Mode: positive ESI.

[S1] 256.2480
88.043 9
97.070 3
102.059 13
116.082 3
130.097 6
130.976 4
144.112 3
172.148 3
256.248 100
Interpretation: No confident formula. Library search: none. Eluted at 5.9 min.

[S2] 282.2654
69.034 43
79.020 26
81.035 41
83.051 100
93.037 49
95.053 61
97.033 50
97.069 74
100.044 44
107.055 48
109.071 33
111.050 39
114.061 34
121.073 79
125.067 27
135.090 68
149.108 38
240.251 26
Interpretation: Fragments with one fitting formula: 69.034 C4H5O+. No confident formula. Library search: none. Eluted at 6.0 min.

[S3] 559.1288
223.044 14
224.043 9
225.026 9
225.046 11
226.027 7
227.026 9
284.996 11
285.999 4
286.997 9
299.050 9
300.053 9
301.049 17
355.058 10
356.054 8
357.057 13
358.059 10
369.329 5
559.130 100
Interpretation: Tentative composition C26H25ClN6NaO3S+. A better scan would help confirm this. Estimated probability 0.69. Eluted at 6.2 min.
Structure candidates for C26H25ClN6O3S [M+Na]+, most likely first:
N#CCCN(C1CCCC1)S(=O)(=O)c1ccc(Nc2ncc3c(n2)-c2ccc(Cl)cc2NC(=O)C3)cc1 (8%)
[C-]#[N+]CCN(C1CCCC1)S(=O)(=O)c1ccc(Nc2ncc3c(n2)-c2ccc(Cl)cc2NC(=O)C3)cc1 (3%)
other (89%)
Peak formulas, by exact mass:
224.043 C10H7N3NaO2+
559.130 precursor

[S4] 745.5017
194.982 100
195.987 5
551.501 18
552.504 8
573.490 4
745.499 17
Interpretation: Tentative composition C38H75NaO10P+. Eluted at 6.8 min.
Peak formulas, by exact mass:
551.501 C33H68NaO4+
745.499 precursor

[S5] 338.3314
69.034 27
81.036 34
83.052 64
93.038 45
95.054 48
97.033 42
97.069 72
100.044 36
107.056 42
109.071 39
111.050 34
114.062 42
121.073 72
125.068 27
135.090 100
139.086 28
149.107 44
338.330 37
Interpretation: Fragments with one fitting formula: 69.034 C4H5O+. No confident formula. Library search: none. Eluted at 6.8 min.

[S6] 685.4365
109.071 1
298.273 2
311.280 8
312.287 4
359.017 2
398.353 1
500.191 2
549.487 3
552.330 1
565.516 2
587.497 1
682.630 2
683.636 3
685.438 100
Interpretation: Tentative composition C37H67O7P2+. A better scan would help confirm this. Eluted at 7.1 min.

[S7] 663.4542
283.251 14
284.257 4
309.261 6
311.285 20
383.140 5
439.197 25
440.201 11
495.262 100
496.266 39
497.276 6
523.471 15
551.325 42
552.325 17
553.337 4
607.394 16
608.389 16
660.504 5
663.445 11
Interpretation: Ion formula C42H64O4P+; adduct and structure open. A better scan would help confirm this. Eluted at 7.1 min.

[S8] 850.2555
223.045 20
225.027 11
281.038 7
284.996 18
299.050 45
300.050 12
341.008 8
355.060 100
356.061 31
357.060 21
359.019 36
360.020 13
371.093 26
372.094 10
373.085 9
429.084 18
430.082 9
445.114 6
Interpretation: Tentative composition C42H44NO18+. Another ion of the same compound would help confirm this. Estimated probability 0.78. Eluted at 7.6 min.
Peak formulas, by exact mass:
223.045 C7H11O8+
225.027 C9H7NO6+•
284.996 C6H7NO12+•
357.060 C18H13O8+
429.084 C24H15NO7+•
430.082 C13H20NO15+
445.114 C22H21O10+

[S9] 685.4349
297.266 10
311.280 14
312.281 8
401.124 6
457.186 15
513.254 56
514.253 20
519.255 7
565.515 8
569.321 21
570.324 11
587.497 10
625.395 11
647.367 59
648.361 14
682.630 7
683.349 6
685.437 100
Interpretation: Tentative composition C42H63NaO4P+. Another ion of the same compound would help confirm this. Eluted at 7.8 min.

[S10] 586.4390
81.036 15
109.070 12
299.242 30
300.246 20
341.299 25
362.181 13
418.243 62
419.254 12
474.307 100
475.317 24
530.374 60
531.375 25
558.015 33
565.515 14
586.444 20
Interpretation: Tentative composition C36H61NO3P+. A better scan would help confirm this. Much of the strong signal is not assigned to this ion. Eluted at 7.9 min.

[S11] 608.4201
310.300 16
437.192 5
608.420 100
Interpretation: Tentative composition C31H64NO6P2+. A better scan would help confirm this. Eluted at 8.0 min.

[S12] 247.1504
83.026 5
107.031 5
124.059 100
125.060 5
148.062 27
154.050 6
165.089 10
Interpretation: No confident formula. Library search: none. Eluted at 8.0 min.

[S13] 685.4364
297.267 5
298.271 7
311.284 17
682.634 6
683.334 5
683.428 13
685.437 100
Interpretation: Ion formula C42H63NaO4P+; adduct and structure open. Another ion of the same compound would help confirm this. Eluted at 8.2 min.

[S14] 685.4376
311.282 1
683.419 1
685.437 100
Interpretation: Ion formula C42H63NaO4P+; adduct and structure open. Another ion of the same compound would help confirm this. Eluted at 8.2 min.

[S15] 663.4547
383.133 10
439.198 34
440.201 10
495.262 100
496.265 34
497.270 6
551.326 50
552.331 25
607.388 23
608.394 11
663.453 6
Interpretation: Ion formula C42H64O4P+; adduct and structure open. A better scan would help confirm this. Eluted at 8.4 min.

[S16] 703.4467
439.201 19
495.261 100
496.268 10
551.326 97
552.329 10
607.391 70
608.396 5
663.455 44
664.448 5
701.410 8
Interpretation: Tentative composition C42H65NaO5P+. Estimated probability 0.87. Eluted at 8.5 min.
Peak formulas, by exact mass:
439.201 C24H33NaO4P+
551.326 C32H49NaO4P+
607.391 C38H56O4P+
663.455 C42H64O4P+

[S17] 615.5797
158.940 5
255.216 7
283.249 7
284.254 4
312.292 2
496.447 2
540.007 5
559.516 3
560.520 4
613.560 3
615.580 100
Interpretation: Tentative composition C38H76N2NaO2+. A better scan would help confirm this. Eluted at 8.8 min.

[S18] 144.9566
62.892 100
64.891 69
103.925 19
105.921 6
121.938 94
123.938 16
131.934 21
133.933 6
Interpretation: Reads as inorganic or metal-containing ion. Estimated probability 0.80. Eluted at 9.3 min.

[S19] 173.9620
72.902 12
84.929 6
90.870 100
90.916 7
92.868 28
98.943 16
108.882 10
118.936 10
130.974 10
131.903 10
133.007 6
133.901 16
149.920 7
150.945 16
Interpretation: Reads as inorganic or metal-containing ion. Estimated probability 0.80. Eluted at 9.4 min.

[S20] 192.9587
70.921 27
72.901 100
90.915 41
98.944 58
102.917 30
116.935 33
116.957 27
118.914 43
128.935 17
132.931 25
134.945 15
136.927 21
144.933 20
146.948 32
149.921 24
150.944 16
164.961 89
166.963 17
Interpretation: Reads as inorganic or metal-containing ion. Estimated probability 0.80. Eluted at 9.5 min.

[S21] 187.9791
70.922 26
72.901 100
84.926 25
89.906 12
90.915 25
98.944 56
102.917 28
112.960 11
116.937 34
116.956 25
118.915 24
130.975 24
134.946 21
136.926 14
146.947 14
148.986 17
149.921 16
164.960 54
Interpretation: Reads as inorganic or metal-containing ion. Estimated probability 0.80. Eluted at 9.5 min.

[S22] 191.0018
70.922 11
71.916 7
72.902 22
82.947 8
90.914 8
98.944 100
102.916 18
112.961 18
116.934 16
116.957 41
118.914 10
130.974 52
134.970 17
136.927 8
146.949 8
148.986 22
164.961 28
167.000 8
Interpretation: Reads as inorganic or metal-containing ion. Estimated probability 0.80. Eluted at 9.5 min.

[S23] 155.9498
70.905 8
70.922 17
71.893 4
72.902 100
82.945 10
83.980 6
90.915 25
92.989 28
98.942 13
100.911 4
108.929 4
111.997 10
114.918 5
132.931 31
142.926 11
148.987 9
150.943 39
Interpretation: Reads as inorganic or metal-containing ion. Estimated probability 0.80. Eluted at 9.5 min.

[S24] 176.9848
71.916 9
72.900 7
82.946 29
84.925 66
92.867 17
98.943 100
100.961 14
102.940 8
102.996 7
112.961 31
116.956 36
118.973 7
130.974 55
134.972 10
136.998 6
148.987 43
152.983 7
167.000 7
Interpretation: Reads as inorganic or metal-containing ion. Estimated probability 0.80. Eluted at 9.5 min.

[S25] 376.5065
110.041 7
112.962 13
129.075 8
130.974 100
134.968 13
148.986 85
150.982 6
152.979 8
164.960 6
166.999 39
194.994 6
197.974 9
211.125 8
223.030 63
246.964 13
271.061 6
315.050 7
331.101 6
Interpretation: Reads as inorganic or metal-containing ion. A better scan would help confirm this. Estimated probability 0.78. Eluted at 9.6 min.

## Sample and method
Organism: Staphylococcus sp.
Mass spectrometer: impact HD
Preparation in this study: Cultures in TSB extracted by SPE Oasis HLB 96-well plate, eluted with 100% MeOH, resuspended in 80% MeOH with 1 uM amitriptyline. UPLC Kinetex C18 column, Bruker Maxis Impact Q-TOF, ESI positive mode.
Setting: human skin isolate
Extract: SPE HLB, 100% MeOH elution
Medium: TSB
Material: culture extract of skin isolate
Title: Human Skin Microbiome Isolates
Keywords: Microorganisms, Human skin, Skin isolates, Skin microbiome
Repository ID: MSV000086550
